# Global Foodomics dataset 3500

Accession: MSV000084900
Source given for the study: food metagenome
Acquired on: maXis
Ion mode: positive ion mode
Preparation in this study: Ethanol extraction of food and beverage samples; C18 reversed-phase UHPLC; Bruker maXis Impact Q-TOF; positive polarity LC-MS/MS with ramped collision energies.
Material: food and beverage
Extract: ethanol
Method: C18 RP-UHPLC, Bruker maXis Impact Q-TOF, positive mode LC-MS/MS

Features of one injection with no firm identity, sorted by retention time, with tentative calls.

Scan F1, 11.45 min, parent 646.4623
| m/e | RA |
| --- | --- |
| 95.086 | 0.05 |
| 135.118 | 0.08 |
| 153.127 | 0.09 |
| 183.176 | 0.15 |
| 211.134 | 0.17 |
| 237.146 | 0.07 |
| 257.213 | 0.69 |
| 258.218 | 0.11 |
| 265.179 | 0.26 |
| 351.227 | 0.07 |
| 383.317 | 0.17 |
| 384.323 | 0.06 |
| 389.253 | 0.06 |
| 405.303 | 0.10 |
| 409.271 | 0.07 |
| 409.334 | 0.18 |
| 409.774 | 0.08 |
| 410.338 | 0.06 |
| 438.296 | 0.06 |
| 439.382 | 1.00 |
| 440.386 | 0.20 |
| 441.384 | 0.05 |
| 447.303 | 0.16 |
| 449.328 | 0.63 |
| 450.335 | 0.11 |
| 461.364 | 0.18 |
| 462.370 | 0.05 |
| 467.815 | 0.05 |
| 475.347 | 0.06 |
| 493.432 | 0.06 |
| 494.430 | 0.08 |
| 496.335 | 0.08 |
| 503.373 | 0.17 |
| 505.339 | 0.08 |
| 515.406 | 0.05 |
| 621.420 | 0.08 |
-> Fragments with one fitting formula: 135.118 C10H15+, 95.086 C7H11+. No formula scored well. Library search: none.

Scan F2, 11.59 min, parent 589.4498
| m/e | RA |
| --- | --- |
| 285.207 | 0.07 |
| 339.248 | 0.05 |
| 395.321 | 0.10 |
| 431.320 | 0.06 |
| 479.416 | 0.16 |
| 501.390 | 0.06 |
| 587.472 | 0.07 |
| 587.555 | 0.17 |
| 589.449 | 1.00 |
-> Best ion formula, uncertain: C34H62NaO6+.

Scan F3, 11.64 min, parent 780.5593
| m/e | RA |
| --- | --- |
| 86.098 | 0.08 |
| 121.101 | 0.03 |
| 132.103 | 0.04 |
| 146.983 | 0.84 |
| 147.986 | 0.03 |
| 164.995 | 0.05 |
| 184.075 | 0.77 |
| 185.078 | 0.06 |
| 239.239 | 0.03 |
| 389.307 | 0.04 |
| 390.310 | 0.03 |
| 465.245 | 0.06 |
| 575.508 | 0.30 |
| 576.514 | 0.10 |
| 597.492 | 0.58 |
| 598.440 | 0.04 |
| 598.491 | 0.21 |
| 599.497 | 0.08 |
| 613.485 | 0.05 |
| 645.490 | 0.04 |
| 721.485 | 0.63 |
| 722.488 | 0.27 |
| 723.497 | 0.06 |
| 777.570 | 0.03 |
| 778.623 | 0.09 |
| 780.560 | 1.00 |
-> Best ion formula, uncertain: C44H79NO8P+. Estimated probability 0.58.
Peak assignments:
- 86.098: C5H12N+
- 164.995: C4H6O5P+
- 389.307: C25H41O3+
- 721.485: C41H70O8P+
- 723.497: C41H72O8P+
- 780.560: C44H79NO8P+ precursor

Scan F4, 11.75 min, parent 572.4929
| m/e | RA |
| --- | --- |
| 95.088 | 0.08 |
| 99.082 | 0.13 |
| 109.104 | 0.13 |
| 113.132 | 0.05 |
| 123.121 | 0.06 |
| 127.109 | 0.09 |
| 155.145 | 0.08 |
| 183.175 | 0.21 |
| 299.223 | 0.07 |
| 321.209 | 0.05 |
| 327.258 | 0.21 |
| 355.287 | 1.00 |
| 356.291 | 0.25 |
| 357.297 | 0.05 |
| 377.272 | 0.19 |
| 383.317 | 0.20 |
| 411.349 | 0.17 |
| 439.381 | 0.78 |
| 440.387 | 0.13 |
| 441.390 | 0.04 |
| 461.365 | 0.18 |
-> Ion C33H66NO6+, likely [M+NH4]+ of C33H62O6; structure open. Likely class: Glycerolipids. Estimated probability 0.98.
Peak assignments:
- 113.132: C8H17+
- 183.175: C12H23O+
- 299.223: C17H31O4+
- 355.287: C21H39O4+
- 383.317: C23H43O4+
- 411.349: C25H47O4+
- 439.381: C27H51O4+
